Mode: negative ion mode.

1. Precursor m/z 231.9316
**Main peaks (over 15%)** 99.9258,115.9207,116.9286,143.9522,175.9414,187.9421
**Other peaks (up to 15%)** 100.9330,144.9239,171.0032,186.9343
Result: Likely inorganic or metal-containing ion. Confidence 0.80. It comes off at 296 s. Energy setting: 57.

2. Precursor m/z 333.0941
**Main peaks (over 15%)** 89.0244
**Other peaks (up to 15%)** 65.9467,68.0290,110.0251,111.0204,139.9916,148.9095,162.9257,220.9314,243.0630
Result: Tentative composition C12H17N2O9-. Confidence 0.60. It comes off at 298 s. Energy setting: 57.

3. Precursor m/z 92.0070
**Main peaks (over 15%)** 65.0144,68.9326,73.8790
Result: Tentative composition C2H3O4-. What was isolated is the M+1 isotope of that ion. It comes off at 300 s. Energy setting: 57.

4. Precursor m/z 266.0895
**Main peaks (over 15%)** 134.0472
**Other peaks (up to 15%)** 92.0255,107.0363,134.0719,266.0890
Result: [M-H]- of C10H13N5O4, probably Adenosine, Nc1ncnc2c1ncn2C1OC(CO)C(O)C1O. Confidence 0.78. It comes off at 300 s. Energy setting: 57.
Structure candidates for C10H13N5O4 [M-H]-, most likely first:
  Adenosine, Nc1ncnc2c1ncn2C1OC(CO)C(O)C1O (0.78)
  other (0.22)

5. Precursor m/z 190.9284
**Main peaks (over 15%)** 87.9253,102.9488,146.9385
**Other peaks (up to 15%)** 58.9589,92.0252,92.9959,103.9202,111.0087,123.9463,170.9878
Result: Likely inorganic or metal-containing ion. Confidence 0.80. It comes off at 293 s. Energy setting: 57.

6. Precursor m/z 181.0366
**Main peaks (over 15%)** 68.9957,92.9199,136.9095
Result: Likely inorganic or metal-containing ion. Confidence 0.80. It comes off at 291 s. Energy setting: 57.

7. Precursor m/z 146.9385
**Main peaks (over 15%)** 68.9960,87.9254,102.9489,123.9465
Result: Likely iron adduct ion: FeC2H3O4-. Confidence 0.96. It comes off at 299 s. Energy setting: 57.

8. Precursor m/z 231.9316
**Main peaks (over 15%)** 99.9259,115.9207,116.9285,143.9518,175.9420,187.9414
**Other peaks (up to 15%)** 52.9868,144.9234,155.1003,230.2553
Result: Likely inorganic or metal-containing ion. Confidence 0.80. It comes off at 305 s. Energy setting: 57.

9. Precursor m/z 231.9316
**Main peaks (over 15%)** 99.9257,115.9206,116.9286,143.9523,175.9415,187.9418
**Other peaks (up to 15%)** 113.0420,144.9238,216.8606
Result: Likely inorganic or metal-containing ion. Confidence 0.80. It comes off at 301 s. Energy setting: 57.

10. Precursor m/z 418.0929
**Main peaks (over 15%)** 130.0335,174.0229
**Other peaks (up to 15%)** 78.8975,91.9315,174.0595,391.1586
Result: Tentative formulas, best first: C15H20N3O9S-, score 0.58. The first would be C15H21N3O9S as [M-H]-. It comes off at 290 s. Energy setting: 57.

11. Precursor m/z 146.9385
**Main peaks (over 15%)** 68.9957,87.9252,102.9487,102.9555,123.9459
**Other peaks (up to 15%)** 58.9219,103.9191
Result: Likely iron adduct ion: FeC2H3O4-. This scan alone may not settle the call. Confidence 0.94. It comes off at 290 s. Energy setting: 57.

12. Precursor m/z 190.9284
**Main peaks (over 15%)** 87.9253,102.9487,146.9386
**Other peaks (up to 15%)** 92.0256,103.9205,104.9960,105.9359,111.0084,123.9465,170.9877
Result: Likely inorganic or metal-containing ion. Confidence 0.80. It comes off at 297 s. Energy setting: 57.

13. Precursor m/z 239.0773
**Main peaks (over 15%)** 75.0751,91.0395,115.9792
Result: Tentative composition C8H15O8-. It comes off at 303 s. Energy setting: 57.

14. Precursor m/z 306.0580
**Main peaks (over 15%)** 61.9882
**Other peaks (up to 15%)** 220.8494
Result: Tentative formulas, best first: C9H12N3O9-, score 0.77. It comes off at 305 s. Energy setting: 57.

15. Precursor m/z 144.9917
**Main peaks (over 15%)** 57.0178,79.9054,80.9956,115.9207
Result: Tentative composition C3HF4O2-. Much of the strong signal is not assigned to this ion. The spectrum may be mixed. It comes off at 305 s. Energy setting: 57.

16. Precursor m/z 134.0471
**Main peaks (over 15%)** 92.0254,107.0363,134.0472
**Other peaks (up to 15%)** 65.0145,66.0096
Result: Tentatively Adenine, Nc1nc[nH]c2ncnc1-2 (C5H5N5, [M-H]-). Class: Imidazopyrimidines. This scan alone may not settle the call. Confidence 0.62. It comes off at 302 s. Energy setting: 57.
Structure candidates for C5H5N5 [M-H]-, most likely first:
  Adenine, Nc1nc[nH]c2ncnc1-2 (0.62)
  2-Aminopurine, Nc1ncc2[nH]cnc2n1 (0.06)
  other (0.32)

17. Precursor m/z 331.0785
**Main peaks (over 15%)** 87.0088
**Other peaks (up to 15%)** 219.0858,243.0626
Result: Tentative composition C12H15N2O9-. This scan alone may not settle the call. Confidence 0.71. It comes off at 306 s. Energy setting: 57.

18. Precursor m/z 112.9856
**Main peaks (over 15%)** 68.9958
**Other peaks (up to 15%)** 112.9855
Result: Tentatively Trifluoroacetic acid, O=C(O)C(F)(F)F (C2HF3O2, [M-H]-). This scan alone may not settle the call. Confidence 0.54. It comes off at 305 s. Energy setting: 57.
Structure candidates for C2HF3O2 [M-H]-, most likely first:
  Trifluoroacetic acid, O=C(O)C(F)(F)F (0.54)
  2,2-difluoro-2-hydroxyacetyl fluoride, O=C(F)C(O)(F)F (0.09)
  difluoromethyl carbonofluoridate, O=C(F)OC(F)F (0.04)
  other (0.33)

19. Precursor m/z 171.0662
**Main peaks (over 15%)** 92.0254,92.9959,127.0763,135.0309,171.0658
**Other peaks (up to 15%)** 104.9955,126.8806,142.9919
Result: C8H11O4-; most likely C8H12O4 as [M-H]-. No structure assigned. This scan alone may not settle the call. Confidence 0.81. It comes off at 293 s. Energy setting: 57.
Structure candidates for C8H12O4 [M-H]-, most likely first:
  1,4-Cyclohexanedicarboxylic acid, O=C(O)C1CCC(C(=O)O)CC1 (0.21)
  cyclohexane-1,1-dicarboxylic acid, O=C(O)C1(C(=O)O)CCCCC1 (0.05)
  1,3-Cyclohexanedicarboxylic acid, O=C(O)C1CCCC(C(=O)O)C1 (0.04)
  2-methylcyclopentane-1,1-dicarboxylic acid, CC1CCCC1(C(=O)O)C(=O)O (0.03)
  other (0.67)

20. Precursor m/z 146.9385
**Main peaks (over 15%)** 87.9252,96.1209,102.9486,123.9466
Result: Likely inorganic or metal-containing ion. Confidence 0.80. It comes off at 303 s. Energy setting: 57.

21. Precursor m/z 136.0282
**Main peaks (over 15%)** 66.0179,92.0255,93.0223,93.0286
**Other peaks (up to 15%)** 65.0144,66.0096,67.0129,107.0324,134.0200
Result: No confident match or formula. The spectrum may be mixed. It comes off at 294 s. Energy setting: 57.

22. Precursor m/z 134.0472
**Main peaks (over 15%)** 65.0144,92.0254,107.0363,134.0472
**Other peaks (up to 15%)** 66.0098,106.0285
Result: Composition C5H4N5-; not identified further. This scan alone may not settle the call. Confidence 0.98. It comes off at 297 s. Energy setting: 57.

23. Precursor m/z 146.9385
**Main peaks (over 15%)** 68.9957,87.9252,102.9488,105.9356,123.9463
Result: Likely iron adduct ion: FeC2H3O4-. Confidence 0.96. It comes off at 294 s. Energy setting: 57.

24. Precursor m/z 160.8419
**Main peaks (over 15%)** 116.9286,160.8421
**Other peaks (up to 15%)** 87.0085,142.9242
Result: Likely inorganic or metal-containing ion. This scan alone may not settle the call. Confidence 0.78. It comes off at 302 s. Energy setting: 57.

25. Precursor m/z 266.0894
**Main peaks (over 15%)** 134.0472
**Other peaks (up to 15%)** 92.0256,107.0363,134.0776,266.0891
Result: [M-H]- of C10H13N5O4, probably Adenosine, Nc1ncnc2c1ncn2C1OC(CO)C(O)C1O. Confidence 0.78. It comes off at 296 s. Energy setting: 57.
Structure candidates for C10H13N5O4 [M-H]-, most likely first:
  Adenosine, Nc1ncnc2c1ncn2C1OC(CO)C(O)C1O (0.78)
  other (0.22)

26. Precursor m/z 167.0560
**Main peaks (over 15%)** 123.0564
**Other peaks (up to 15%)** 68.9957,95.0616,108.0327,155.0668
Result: Unassigned. It comes off at 291 s. Energy setting: 57.

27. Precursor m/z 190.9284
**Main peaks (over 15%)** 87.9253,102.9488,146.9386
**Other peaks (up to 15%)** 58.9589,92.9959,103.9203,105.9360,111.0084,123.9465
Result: Likely inorganic or metal-containing ion. Confidence 0.80. It comes off at 302 s. Energy setting: 57.

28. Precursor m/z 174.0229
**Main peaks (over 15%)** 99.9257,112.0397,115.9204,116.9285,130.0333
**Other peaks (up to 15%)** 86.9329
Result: Tentative composition C6H8NO3S-. Confidence 0.70. It comes off at 290 s. Energy setting: 57.
Structure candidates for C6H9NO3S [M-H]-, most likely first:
  2-[(2-oxothiolan-3-yl)amino]acetic acid, O=C(O)CNC1CCSC1=O (0.15)
  1-sulfanylcarbonylpyrrolidine-2-carboxylic acid, O=C(O)C1CCCN1C(=O)S (0.07)
  4-oxo-4-(2-sulfanylethylamino)but-2-enoic acid, O=C(O)C=CC(=O)NCCS (0.05)
  6-methyl-5-oxothiomorpholine-3-carboxylic acid, CC1SCC(C(=O)O)NC1=O (0.03)
  CC1(C)SC(C(=O)O)NC1=O (in silico) (0.03)
  other (0.67)

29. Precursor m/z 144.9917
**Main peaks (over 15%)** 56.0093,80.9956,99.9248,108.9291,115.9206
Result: Tentative composition C3HF4O2-. Much of the strong signal is not assigned to this ion. It comes off at 293 s. Energy setting: 57.

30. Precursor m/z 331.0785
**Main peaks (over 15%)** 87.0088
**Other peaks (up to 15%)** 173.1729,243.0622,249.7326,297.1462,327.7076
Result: Tentative composition C12H15N2O9-. Confidence 0.72. It comes off at 297 s. Energy setting: 57.

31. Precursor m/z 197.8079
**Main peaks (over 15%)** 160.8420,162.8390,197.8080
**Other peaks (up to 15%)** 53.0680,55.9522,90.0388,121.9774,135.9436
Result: Likely inorganic or metal-containing ion. Confidence 0.65. It comes off at 304 s. Energy setting: 57.

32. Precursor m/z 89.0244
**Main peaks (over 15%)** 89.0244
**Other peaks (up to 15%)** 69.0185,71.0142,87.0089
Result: C3H5O3-; most likely C3H6O3 as [M-H]-. No structure assigned. It comes off at 292 s. Energy setting: 57.

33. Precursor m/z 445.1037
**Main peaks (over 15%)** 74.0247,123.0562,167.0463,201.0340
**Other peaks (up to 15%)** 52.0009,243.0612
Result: Tentative formulas, best first: C24H17N2O7-, score 0.47. It comes off at 297 s. Energy setting: 57.

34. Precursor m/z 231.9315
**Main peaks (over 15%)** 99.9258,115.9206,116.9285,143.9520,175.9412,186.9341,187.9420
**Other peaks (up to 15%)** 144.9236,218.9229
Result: Likely inorganic or metal-containing ion. Confidence 0.80. It comes off at 292 s. Energy setting: 57.

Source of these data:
Organism or sample type: Homo sapiens
Instrument: Thermo Q Exactive HF hybrid Orbitrap
This injection: treatment: mock infection (DMEM only); strain: A549; material: A549 cells; time: 4 days; genotype: Human
Project: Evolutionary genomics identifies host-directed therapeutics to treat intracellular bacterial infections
